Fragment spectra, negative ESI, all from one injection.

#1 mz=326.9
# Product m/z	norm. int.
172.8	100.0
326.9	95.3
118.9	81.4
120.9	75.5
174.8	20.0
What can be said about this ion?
Reads as inorganic or metal-containing ion. A better scan would help confirm this. Confidence 0.78. Retention time: 377 s.

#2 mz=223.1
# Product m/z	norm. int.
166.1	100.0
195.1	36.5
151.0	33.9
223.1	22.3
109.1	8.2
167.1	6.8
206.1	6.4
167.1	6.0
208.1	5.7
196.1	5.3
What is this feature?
Ion formula probably C13H19O3-. A better scan would help confirm this. Confidence 0.87. Retention time: 388 s.

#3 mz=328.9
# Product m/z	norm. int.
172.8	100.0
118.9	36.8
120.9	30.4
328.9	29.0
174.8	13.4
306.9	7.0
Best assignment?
Reads as inorganic or metal-containing ion. A better scan would help confirm this. Confidence 0.78. Retention time: 394 s.

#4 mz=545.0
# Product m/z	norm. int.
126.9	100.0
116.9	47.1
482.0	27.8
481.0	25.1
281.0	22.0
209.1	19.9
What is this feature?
Reads as inorganic or metal-containing ion. A better scan would help confirm this. Confidence 0.78. Retention time: 400 s.

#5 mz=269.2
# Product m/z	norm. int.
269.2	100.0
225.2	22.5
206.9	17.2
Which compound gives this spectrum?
Ion C16H29O3-, likely [M-H]- of C16H30O3; structure open. A better scan would help confirm this. Confidence 0.86. Retention time: 405 s.

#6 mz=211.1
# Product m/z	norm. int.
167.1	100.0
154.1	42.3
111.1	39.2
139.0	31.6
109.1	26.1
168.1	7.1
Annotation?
Ion C12H19O3-, likely [M-H]- of C12H20O3; structure open. A better scan would help confirm this. Confidence 0.92. Retention time: 408 s.

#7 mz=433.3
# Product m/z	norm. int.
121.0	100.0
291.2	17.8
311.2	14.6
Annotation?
Ion formula probably C25H37O6-. A better scan would help confirm this. Confidence 0.69. Retention time: 412 s.

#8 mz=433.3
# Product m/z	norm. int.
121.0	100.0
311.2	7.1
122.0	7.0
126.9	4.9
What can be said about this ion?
Ion formula probably C25H37O6-. A better scan would help confirm this. Confidence 0.69. Retention time: 414 s.

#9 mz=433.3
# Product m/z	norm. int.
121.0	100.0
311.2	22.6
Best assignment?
Ion formula probably C25H37O6-. A better scan would help confirm this. Confidence 0.69. Retention time: 416 s.

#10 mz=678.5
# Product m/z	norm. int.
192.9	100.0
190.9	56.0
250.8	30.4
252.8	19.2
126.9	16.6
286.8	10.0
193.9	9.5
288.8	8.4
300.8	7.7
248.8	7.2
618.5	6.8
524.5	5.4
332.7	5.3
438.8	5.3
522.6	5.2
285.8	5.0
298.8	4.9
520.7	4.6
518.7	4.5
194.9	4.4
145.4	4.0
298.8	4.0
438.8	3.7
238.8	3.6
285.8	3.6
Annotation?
Reads as inorganic or metal-containing ion. A better scan would help confirm this. Confidence 0.76. Retention time: 428 s.

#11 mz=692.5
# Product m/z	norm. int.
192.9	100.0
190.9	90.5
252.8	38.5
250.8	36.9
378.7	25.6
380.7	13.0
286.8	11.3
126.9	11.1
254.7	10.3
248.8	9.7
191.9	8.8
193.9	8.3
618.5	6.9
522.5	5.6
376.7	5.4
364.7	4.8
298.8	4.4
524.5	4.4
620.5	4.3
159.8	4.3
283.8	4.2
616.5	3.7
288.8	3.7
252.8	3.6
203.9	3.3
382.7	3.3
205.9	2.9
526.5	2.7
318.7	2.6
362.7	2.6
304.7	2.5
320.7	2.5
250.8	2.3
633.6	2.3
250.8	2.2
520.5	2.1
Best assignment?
Reads as inorganic or metal-containing ion. A better scan would help confirm this. Confidence 0.78. Retention time: 430 s.

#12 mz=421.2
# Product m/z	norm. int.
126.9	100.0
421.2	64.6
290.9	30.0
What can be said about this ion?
Ion formula probably C20H37O7S-. A better scan would help confirm this. Retention time: 437 s.

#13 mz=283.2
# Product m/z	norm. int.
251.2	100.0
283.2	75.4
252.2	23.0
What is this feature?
Ion C17H31O3-, likely [M-H]- of C17H32O3; structure open. A better scan would help confirm this. Confidence 0.92. Retention time: 442 s.
Possible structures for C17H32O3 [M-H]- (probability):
- 9-(3-hexyloxiran-2-yl)nonanoic acid, CCCCCCC1OC1CCCCCCCCC(=O)O (14%)
- CCCCCCCCC1OC1CCCCCCC(=O)O (in silico) (11%)
- none of these (75%)

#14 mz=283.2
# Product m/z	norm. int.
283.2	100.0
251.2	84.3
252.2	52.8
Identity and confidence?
The ion is C17H31O3-. A better scan would help confirm this. Retention time: 444 s.

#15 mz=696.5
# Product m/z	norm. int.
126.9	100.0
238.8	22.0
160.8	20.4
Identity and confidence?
Reads as inorganic or metal-containing ion. A better scan would help confirm this. Confidence 0.78. Retention time: 452 s.

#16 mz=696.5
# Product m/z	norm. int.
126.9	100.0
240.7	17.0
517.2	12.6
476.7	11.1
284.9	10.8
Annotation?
Reads as inorganic or metal-containing ion. A better scan would help confirm this. Confidence 0.78. Retention time: 453 s.

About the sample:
Organism: Asparagopsis taxiformis
Acquired on: Bruker timsTOF
Material: gametophyte thalli
Sampling year: 2021
Time: Fall
Run details: site: Shikmona; temp: 27
Dataset: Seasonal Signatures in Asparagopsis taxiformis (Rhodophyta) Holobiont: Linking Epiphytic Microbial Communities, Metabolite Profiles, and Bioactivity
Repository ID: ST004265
